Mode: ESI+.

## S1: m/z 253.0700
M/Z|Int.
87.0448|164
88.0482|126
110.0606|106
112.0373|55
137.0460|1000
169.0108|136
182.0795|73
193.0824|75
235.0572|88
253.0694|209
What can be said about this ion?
Low-mass fragments fit 110.0606 C6H8NO+, 87.0448 C4H7O2+. Formula: undetermined. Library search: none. Eluted at 346 s.

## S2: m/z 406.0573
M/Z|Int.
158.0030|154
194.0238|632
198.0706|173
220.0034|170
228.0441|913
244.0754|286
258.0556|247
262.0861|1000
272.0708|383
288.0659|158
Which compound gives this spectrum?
Candidate ion formulas, none certain: C13H16N3O10S+ (100% of fragment height). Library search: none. Eluted at 420 s.

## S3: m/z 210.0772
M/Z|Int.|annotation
119.0494|127|C8H7O+ (C2H5NO3 lost)
121.0651|646|C8H9O+ (C2H3NO3 lost)
123.0441|98|C7H7O2+ (C3H5NO2 lost)
136.0758|1000|C8H10NO+ (C2H2O3 lost)
147.0439|82|C9H7O2+ (CH5NO2 lost)
151.0392|41|C8H7O3+ (C2H5NO lost)
158.9769|96|
164.0707|662|C9H10NO2+ (CH2O2 lost)
165.0548|282|C9H9O3+ (CH3NO lost)
182.0817|52|C9H12NO3+ (CO lost)
Best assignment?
[M+H]+ of C10H11NO4; best candidate, uncertain: N-Formyl-tyrosine, O=CNC(Cc1ccc(O)cc1)C(=O)O. Class: Carboxylic acids and derivatives. (p = 0.57). Eluted at 378 s.
Structure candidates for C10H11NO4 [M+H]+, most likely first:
  N-Formyl-tyrosine, O=CNC(Cc1ccc(O)cc1)C(=O)O: 0.57
  [5-(2-formamidoethyl)-2-hydroxyphenyl] formate, O=CNCCc1ccc(O)c(OC=O)c1: 0.04
  something else: 0.39

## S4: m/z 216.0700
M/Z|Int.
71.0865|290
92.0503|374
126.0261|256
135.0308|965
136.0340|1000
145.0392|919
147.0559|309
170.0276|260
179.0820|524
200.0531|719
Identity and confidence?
Neutral losses: C2H6O to 170.0276. Low-mass fragments fit 92.0503 C6H6N+, 71.0865 C5H11+. Formula: undetermined. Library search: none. Eluted at 423 s.

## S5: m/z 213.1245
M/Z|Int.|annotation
88.0764|555|C4H10NO+
121.0654|175|C8H9O+ (C2H8N2O2 lost)
127.0399|139|C6H7O3+ (C4H10N2 lost)
149.0598|453|C9H9O2+ (CH8N2O lost)
167.1181|203|C9H15N2O+ (CH2O2 lost)
177.0551|334|
177.1030|159|C10H13N2O+ (2 H2O lost)
195.1131|509|C10H15N2O2+ (H2O lost)
196.0243|228|
213.1234|1000|C10H17N2O3+ precursor
Identity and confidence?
C10H17N2O3+; most likely C10H16N2O3 as [M+H]+. No structure assigned. (p = 0.75). Eluted at 329 s.

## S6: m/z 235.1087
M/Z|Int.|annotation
107.0497|750|C7H7O+
129.0661|333|C5H9N2O2+
136.0759|1000|C8H10NO+ (C4H5NO2 lost)
147.0443|41|C9H7O2+ (C3H8N2O lost)
162.0913|87|C10H12NO+ (C2H3NO2 lost)
207.1125|207|C11H15N2O2+ (CO lost)
235.1079|242|C12H15N2O3+ precursor
Annotation?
Tentatively cyclo(L-Tyr-Ala), CC1NC(=O)C(Cc2ccc(O)cc2)NC1=O or a related isomer (C12H14N2O3, [M+H]+). Class: Carboxylic acids and derivatives. (p = 0.69). Eluted at 244 s.
Structure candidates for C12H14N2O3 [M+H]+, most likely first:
  cyclo(L-Tyr-Ala), CC1NC(=O)C(Cc2ccc(O)cc2)NC1=O: 0.69
  CC(O)C1=NC(Cc2ccc(O)cc2)C(=O)N1 (in silico): 0.03
  something else: 0.28

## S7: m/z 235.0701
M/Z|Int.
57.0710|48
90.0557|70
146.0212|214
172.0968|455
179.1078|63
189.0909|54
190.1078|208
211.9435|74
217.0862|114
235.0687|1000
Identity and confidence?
Low-mass fragments fit 90.0557 C3H8NO2+, 57.0710 C4H9+. Formula: undetermined. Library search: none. Eluted at 273 s.

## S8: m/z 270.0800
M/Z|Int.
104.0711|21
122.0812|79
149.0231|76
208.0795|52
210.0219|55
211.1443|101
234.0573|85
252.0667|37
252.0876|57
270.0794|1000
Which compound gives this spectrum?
Neutral losses: 2 H2O to 234.0573. Low-mass fragments fit 104.0711 C4H10NO2+. Formula: undetermined. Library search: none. Eluted at 265 s.

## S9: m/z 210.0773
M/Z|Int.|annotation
91.0551|58|C7H7+
119.0497|105|C8H7O+ (C2H5NO3 lost)
121.0652|571|C8H9O+ (C2H3NO3 lost)
123.0446|88|C7H7O2+ (C3H5NO2 lost)
132.0449|74|C8H6NO+ (C2H6O3 lost)
136.0759|1000|C8H10NO+ (C2H2O3 lost)
147.0441|71|C9H7O2+ (CH5NO2 lost)
164.0708|613|C9H10NO2+ (CH2O2 lost)
165.0550|251|C9H9O3+ (CH3NO lost)
210.0753|56|C10H12NO4+ precursor
Best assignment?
[M+H]+ of C10H11NO4; best candidate, uncertain: N-Formyl-tyrosine, O=CNC(Cc1ccc(O)cc1)C(=O)O. Class: Carboxylic acids and derivatives. (p = 0.57). Eluted at 339 s.
Structure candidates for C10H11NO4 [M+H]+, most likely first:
  N-Formyl-tyrosine, O=CNC(Cc1ccc(O)cc1)C(=O)O: 0.57
  [5-(2-formamidoethyl)-2-hydroxyphenyl] formate, O=CNCCc1ccc(O)c(OC=O)c1: 0.04
  something else: 0.39

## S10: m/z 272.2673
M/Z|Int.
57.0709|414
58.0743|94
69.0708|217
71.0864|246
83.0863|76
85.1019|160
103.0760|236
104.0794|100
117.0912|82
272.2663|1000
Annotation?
C17H35O2+; most likely C17H34O2 as [M+H]+. No structure assigned. Class: Fatty Acyls. The selected precursor is its M+1 isotope peak. (p = 0.89). Eluted at 379 s.

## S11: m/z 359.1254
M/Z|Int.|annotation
124.0396|144|C6H6NO2+
212.0555|821|C9H10NO5+
236.0918|1000|C12H14NO4+
What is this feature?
Tentative composition C18H19N2O6+. (p = 0.58). Eluted at 291 s.

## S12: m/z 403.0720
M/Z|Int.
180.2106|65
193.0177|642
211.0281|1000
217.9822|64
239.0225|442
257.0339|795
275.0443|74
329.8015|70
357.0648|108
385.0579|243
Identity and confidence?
Neutral losses: CH2O2 to 357.0648. Candidate ion formulas, none certain: C16H19O10S+ (75% of fragment height). Under C16H19O10S+: main product ions: 385.0579 C16H17O9S+, 357.0648 C15H17O8S+, 257.0339 C7H13O8S+, 239.0225 C7H11O7S+, 211.0281 C6H11O6S+, 193.0177 C6H9O5S+. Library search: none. Eluted at 344 s.

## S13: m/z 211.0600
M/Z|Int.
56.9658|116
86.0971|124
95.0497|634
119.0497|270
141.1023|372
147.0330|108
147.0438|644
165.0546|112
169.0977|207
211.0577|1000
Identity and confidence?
Neutral losses: CH2O2 to 165.0546, CH2O2 + H2O to 147.0438. Low-mass fragments fit 95.0497 C6H7O+. Formula: undetermined. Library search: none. Eluted at 223 s.

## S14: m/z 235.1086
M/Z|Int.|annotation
60.0454|194|C2H6NO+
87.0560|94|C3H7N2O+
91.0551|46|C7H7+
120.0811|1000|C8H10N+
144.0807|47|C10H10N+ (C2H5NO3 lost)
160.0758|49|C10H10NO+ (C2H5NO2 lost)
162.0914|217|C10H12NO+ (C2H3NO2 lost)
189.1027|71|C11H13N2O+ (CH2O2 lost)
207.1130|574|C11H15N2O2+ (CO lost)
235.1079|382|C12H15N2O3+ precursor
What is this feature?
Tentatively CYCLO(-PHE-SER), O=C1NC(Cc2ccccc2)C(=O)NC1CO or a related isomer (C12H14N2O3, [M+H]+). Class: Carboxylic acids and derivatives. (p = 0.63). Eluted at 405 s.
Structure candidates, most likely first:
  CYCLO(-PHE-SER), O=C1NC(Cc2ccccc2)C(=O)NC1CO as [M+H]+: 0.63
  Ser-phe, NC(CO)C(=O)NC(Cc1ccccc1)C(=O)O as [M+H-H2O]+: 0.06
  something else: 0.31

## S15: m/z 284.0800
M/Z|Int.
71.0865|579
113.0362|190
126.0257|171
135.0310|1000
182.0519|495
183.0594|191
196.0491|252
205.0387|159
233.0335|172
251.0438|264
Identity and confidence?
Low-mass fragments fit 71.0865 C5H11+. Formula: undetermined. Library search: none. Eluted at 442 s.

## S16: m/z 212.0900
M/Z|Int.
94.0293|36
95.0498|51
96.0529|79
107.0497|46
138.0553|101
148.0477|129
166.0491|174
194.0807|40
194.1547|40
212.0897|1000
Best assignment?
Formula: undetermined. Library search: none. Eluted at 305 s.

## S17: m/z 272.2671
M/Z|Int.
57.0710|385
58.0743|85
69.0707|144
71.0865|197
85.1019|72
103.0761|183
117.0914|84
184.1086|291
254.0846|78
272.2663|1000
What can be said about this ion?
C17H35O2+; most likely C17H34O2 as [M+H]+. No structure assigned. Class: Fatty Acyls. The selected precursor is its M+1 isotope peak. (p = 0.88). Eluted at 269 s.

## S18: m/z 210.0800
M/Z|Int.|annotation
91.0551|50|C7H7+
119.0495|97|C8H7O+ (C2H5NO3 lost)
121.0652|588|C8H9O+ (C2H3NO3 lost)
123.0447|97|C7H7O2+ (C3H5NO2 lost)
136.0759|1000|C8H10NO+ (C2H2O3 lost)
147.0444|68|C9H7O2+ (CH5NO2 lost)
164.0706|574|C9H10NO2+ (CH2O2 lost)
165.0547|217|C9H9O3+ (CH3NO lost)
182.0816|43|C9H12NO3+ (CO lost)
Annotation?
C10H12NO4+; most likely C10H11NO4 as [M+H]+. No structure assigned. Class: Carboxylic acids and derivatives. (p = 0.89). Eluted at 315 s.
Structure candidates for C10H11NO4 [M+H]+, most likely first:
  N-Formyl-tyrosine, O=CNC(Cc1ccc(O)cc1)C(=O)O: 0.24
  something else: 0.76

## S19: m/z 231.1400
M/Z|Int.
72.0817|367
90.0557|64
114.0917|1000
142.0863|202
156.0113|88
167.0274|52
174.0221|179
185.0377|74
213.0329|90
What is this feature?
Formula: undetermined. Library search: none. Eluted at 354 s.

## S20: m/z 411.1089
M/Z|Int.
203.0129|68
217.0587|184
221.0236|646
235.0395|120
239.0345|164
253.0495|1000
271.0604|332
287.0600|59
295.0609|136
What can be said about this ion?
Candidate ion formulas, none certain: C16H20N4O7P+ (91% of fragment height); C14H23N2O10S+ (91% of fragment height). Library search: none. Eluted at 420 s.

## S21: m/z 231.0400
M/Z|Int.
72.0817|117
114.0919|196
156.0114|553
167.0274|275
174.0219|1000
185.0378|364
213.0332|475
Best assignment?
Formula: undetermined. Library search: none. Eluted at 364 s.

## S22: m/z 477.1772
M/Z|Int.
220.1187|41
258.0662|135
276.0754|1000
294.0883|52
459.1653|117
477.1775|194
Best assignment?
Neutral losses: H2O to 459.1653. Candidate ion formulas, none certain: C23H26N4NaO6+ (78% of fragment height). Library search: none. Eluted at 258 s.

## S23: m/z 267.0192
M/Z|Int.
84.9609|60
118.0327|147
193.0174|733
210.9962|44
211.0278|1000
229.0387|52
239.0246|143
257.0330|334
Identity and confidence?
Likely metal adduct ion. (p = 0.89). Eluted at 343 s.

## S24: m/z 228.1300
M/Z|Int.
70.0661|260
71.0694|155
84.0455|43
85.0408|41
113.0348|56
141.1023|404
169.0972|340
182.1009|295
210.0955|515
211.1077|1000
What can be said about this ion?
Formula: undetermined. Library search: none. Eluted at 226 s.

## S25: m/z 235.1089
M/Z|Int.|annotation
60.0454|193|C2H6NO+
87.0560|102|C3H7N2O+
91.0551|40|C7H7+
120.0811|1000|C8H10N+
144.0806|49|C10H10N+ (C2H5NO3 lost)
160.0758|51|C10H10NO+ (C2H5NO2 lost)
162.0914|203|C10H12NO+ (C2H3NO2 lost)
189.1022|91|C11H13N2O+ (CH2O2 lost)
207.1128|568|C11H15N2O2+ (CO lost)
235.1076|355|C12H15N2O3+ precursor
Best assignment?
Tentatively CYCLO(-PHE-SER), O=C1NC(Cc2ccccc2)C(=O)NC1CO or a related isomer (C12H14N2O3, [M+H]+). Class: Carboxylic acids and derivatives. (p = 0.63). Eluted at 359 s.
Structure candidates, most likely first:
  CYCLO(-PHE-SER), O=C1NC(Cc2ccccc2)C(=O)NC1CO as [M+H]+: 0.63
  Ser-phe, NC(CO)C(=O)NC(Cc1ccccc1)C(=O)O as [M+H-H2O]+: 0.06
  something else: 0.31

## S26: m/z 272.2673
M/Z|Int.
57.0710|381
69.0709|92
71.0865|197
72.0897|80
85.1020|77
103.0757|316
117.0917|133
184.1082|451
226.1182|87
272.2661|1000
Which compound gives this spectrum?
C17H35O2+; most likely C17H34O2 as [M+H]+. No structure assigned. Class: Fatty Acyls. The selected precursor is its M+1 isotope peak. (p = 0.90). Eluted at 323 s.

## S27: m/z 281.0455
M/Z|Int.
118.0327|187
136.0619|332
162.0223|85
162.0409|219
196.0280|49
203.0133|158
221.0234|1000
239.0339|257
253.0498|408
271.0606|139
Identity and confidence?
Neutral losses: CO to 253.0498, C2H2O to 239.0339, C2H4O2 to 221.0234. Formula: undetermined. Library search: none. Eluted at 407 s.

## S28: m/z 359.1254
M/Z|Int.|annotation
124.0398|164|C6H6NO2+
212.0553|746|C9H10NO5+
236.0918|1000|C12H14NO4+
Which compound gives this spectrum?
Tentative composition C18H19N2O6+. (p = 0.58). Eluted at 317 s.

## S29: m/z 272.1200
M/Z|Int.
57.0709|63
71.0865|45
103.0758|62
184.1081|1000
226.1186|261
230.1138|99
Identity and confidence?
Low-mass fragments fit 57.0709 C4H9+. Formula: undetermined. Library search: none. Eluted at 349 s.

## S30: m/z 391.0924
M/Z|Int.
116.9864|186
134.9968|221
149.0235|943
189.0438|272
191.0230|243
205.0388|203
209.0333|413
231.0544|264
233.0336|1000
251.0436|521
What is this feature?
Probably not a sample metabolite as such: calcium adduct ion, CaC14H23O10+. (p = 0.59). Eluted at 442 s.

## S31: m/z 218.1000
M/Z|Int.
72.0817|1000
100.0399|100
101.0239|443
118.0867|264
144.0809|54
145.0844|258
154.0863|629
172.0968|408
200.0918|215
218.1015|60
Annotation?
Low-mass fragments fit 144.0809 C10H10N+, 118.0867 C5H12NO2+, 72.0817 C4H10N+. Formula: undetermined. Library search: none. Eluted at 423 s.

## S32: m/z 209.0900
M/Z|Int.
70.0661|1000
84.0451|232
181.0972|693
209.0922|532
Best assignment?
Low-mass fragments fit 84.0451 C4H6NO+, 70.0661 C4H8N+. Commonly read as 84.0451 (glutamate or glutamine fragment), 70.0661 (proline immonium), though other structures fit. Formula: undetermined. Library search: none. Eluted at 227 s.

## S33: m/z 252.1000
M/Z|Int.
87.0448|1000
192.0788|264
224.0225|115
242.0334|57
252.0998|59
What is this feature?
Neutral losses: C2H4O2 to 192.0788. Low-mass fragments fit 87.0448 C4H7O2+. Candidate ion formulas, none certain: C11H14N3O4+ (63% of fragment height). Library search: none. Eluted at 350 s.

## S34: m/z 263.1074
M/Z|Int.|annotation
56.0505|833|C3H6N+
58.9609|44|
86.0608|760|C4H8NO+ from *CCNC(C)=O
98.0607|1000|C5H8NO+
120.0482|94|C4H10NOS+ from *SCCNC(C)=O
144.0655|713|C6H10NO3+ from *CCC(NC(C)=O)C(=O)O
175.9428|59|
203.1696|59|
221.0956|240|C8H17N2O3S+ (C2H2O lost)
What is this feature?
Likely 2-acetamido-4-(2-acetamidoethylsulfanyl)butanoic acid, CC(=O)NCCSCCC(NC(C)=O)C(=O)O (C10H18N2O4S, [M+H]+). Class: Carboxylic acids and derivatives. (p = 0.70). Eluted at 334 s.
Structure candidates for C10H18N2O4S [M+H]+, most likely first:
  2-acetamido-4-(2-acetamidoethylsulfanyl)butanoic acid, CC(=O)NCCSCCC(NC(C)=O)C(=O)O: 0.70
  something else: 0.30

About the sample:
Species: Streptomyces coelicolor
Mass spectrometer: Diones UltiMate 3000
Preparation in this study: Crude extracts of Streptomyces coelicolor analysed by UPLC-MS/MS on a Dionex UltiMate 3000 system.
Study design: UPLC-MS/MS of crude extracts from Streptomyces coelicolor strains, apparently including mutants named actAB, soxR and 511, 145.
Study: Streptomyces data August 2019
